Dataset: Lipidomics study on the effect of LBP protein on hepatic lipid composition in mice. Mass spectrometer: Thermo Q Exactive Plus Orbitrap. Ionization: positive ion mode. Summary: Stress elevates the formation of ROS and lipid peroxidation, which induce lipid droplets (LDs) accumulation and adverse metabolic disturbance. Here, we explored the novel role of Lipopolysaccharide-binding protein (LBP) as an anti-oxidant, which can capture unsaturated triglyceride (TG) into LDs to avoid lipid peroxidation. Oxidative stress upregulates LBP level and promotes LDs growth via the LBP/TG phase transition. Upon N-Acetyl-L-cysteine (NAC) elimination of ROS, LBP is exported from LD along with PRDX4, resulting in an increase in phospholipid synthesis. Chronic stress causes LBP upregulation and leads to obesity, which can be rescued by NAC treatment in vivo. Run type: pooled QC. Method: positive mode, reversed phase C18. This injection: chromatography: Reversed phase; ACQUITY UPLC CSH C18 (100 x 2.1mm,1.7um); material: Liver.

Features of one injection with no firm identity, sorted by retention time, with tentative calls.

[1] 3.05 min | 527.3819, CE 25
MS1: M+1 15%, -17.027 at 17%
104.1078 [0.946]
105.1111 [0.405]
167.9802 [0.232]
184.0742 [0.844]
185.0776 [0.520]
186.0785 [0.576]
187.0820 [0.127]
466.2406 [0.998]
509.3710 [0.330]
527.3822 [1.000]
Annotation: Fragments with one fitting formula: 104.1078 C5H14NO+. Often a marker: 104.1078 (choline); isomers are possible. No confident formula. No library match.

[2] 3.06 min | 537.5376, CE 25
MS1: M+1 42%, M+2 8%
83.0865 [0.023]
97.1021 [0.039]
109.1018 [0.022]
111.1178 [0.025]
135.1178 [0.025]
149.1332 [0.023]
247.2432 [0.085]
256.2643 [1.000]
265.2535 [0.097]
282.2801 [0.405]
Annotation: The ion is C34H69N2O2+.

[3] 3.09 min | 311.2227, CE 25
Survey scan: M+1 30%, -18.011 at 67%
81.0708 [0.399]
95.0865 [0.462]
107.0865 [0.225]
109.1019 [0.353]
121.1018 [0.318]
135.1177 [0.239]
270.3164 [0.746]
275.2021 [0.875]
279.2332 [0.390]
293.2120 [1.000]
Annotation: The ion is C18H31O4+. Confidence 1.00.
Assigned peaks: m/z 275.2021 C18H27O2+ loss of 2 H2O | m/z 135.1177 C10H15+ | m/z 109.1019 C8H13+ | m/z 107.0865 C8H11+ | m/z 95.0865 C7H11+ | m/z 81.0708 C6H9+

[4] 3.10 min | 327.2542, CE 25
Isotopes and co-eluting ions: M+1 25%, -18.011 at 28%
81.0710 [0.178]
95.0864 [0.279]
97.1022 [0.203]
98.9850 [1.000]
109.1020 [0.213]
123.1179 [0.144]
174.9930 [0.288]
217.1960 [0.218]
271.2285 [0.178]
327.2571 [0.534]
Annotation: The ion is C19H35O4+. A better scan would help confirm this. Confidence 0.95.
Assigned peaks: m/z 327.2571 C19H35O4+ (precursor) | m/z 271.2285 C16H31O3+ loss of C3H4O | m/z 217.1960 C16H25+ | m/z 123.1179 C9H15+ | m/z 109.1020 C8H13+ | m/z 97.1022 C7H13+ | m/z 95.0864 C7H11+ | m/z 81.0710 C6H9+

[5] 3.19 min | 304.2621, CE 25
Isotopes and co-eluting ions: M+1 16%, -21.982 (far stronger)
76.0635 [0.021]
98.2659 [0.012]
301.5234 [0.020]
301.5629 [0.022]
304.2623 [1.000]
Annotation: The ion is C18H35NNaO+. Another ion of the same compound would help confirm this.

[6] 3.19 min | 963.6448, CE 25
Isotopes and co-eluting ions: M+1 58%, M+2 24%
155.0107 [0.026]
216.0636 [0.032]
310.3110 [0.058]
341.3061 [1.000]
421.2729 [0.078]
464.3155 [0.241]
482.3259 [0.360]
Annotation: The ion is C46H97N2O14P2+.

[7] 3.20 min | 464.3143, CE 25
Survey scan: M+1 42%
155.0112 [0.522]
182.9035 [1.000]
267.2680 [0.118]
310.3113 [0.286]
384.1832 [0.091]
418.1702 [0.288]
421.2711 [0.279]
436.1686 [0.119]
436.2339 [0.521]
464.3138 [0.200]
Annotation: Ion formula probably C23H47NO6P+. Much of the strong signal is not assigned to this ion.

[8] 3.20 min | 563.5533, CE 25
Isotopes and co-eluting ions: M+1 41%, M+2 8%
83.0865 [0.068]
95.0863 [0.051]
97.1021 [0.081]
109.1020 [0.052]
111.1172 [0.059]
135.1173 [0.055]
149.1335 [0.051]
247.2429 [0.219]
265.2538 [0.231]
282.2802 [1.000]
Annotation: The ion is C36H71N2O2+.

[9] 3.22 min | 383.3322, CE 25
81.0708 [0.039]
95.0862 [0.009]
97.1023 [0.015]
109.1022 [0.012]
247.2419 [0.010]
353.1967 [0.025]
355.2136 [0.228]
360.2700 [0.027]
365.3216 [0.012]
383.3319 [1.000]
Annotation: The ion is C27H43O+. A better scan would help confirm this.

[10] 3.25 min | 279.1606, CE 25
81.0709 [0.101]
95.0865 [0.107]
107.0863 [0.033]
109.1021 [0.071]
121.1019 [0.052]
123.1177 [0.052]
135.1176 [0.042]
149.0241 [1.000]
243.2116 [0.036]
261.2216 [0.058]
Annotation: Likely formula C16H22O4 ([M+H]+, ion C16H23O4+). Likely class: Benzene and substituted derivatives. Confidence 0.96. The spectrum may be mixed.
Assigned peaks: m/z 149.0241 C8H5O3+ | m/z 135.1176 C10H15+ | m/z 123.1177 C9H15+ | m/z 109.1021 C8H13+ | m/z 95.0865 C7H11+ | m/z 81.0709 C6H9+
Chance of each structure for C16H22O4 [M+H]+: Dibutyl phthalate, CCCCOC(=O)c1ccccc1C(=O)OCCCC 30% | Diisobutyl phthalate, CC(C)COC(=O)c1ccccc1C(=O)OCC(C)C 6% | not listed 64%

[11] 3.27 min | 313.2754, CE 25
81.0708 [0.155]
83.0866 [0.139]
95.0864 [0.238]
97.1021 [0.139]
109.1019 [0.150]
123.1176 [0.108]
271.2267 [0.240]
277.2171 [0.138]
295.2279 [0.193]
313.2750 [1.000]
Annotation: The ion is C19H37O3+. May be an in-source fragment. Confidence 0.99.
Assigned peaks: m/z 313.2750 C19H37O3+ (precursor) | m/z 123.1176 C9H15+ | m/z 109.1019 C8H13+ | m/z 97.1021 C7H13+ | m/z 95.0864 C7H11+ | m/z 83.0866 C6H11+ | m/z 81.0708 C6H9+

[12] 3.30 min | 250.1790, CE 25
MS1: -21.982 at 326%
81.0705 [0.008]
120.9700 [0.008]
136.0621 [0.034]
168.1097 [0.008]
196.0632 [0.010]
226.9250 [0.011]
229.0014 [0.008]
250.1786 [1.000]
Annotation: The ion is C13H25NNaO2+. Another ion of the same compound would help confirm this.

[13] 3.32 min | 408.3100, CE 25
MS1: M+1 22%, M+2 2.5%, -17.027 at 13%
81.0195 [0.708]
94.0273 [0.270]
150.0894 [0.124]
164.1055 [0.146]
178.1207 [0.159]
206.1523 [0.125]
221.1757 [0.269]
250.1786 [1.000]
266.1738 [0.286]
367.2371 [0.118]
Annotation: Ranked ion formulas (unconfirmed): C19H42N3O6+ (93% of fragment height). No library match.

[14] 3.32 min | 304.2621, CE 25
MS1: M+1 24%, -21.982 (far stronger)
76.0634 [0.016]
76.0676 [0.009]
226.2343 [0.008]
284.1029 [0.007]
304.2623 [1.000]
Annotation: The ion is C18H35NNaO+. Another ion of the same compound would help confirm this.

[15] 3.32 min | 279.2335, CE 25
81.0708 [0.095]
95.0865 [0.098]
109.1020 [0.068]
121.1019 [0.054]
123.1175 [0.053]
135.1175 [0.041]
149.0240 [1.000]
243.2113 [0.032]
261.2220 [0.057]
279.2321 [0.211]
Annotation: The ion is C18H31O2+. Much of the strong signal is not assigned to this ion. The spectrum may be mixed.
